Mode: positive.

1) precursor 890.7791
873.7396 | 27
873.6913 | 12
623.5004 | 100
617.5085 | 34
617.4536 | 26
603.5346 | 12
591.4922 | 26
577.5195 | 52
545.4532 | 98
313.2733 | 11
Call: Tentative composition C55H104NO7+. A better scan would help confirm this. RT 9.7 min.

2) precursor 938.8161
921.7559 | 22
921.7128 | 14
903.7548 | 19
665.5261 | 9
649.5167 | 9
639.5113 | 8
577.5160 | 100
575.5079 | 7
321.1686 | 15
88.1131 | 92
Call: Tentative composition C60H108NO6+. (p = 0.73). RT 9.8 min.
Peak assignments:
577.5160 C37H69O4+
321.1686 C18H25O5+

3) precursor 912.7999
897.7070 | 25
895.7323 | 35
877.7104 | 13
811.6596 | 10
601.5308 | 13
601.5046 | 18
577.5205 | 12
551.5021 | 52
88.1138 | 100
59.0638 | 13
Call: Tentative composition C58H106NO6+. RT 9.8 min.

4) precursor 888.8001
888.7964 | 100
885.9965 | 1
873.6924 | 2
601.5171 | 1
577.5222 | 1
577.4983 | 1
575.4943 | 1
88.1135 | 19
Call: The ion is C56H106NO6+. A better scan would help confirm this. RT 9.8 min.

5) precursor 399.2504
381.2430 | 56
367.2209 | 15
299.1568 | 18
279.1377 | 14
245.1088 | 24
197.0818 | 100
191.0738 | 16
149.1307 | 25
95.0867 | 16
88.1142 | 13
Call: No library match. No confident formula. Losses from the precursor: H2O to 381.2430. Low-mass fragments fit 95.0867 C7H11+. RT 10.0 min.

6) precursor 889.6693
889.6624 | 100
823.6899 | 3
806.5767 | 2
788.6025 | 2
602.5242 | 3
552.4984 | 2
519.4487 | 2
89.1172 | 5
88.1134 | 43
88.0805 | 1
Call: Tentative composition C55H94KO6+. This ion alone may not settle the call. RT 9.8 min.

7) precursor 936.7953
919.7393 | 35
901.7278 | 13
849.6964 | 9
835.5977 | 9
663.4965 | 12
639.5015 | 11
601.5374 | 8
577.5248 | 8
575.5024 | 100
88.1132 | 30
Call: Tentative composition C60H106NO6+. A better scan would help confirm this. (p = 0.75). RT 9.6 min.
Peak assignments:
849.6964 C55H93O6+ (loss of C5H13N)
639.5015 C41H67O5+
575.5024 C37H67O4+

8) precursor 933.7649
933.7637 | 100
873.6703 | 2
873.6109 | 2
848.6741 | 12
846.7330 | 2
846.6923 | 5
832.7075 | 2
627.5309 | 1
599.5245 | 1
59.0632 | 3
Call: Tentative composition C59H101N2O6+. This ion alone may not settle the call. (p = 0.69). RT 9.8 min.
Peak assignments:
933.7637 precursor
848.6741 C54H90NO6+ (loss of C5H11N)
846.7330 C56H96NO4+ (loss of C3H5NO2)
846.6923 C55H92NO5+ (loss of C4H9NO)
832.7075 C54H92N2O4+•
627.5309 C36H71N2O6+
599.5245 C36H71O6+

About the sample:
Run type: pooled QC
Title: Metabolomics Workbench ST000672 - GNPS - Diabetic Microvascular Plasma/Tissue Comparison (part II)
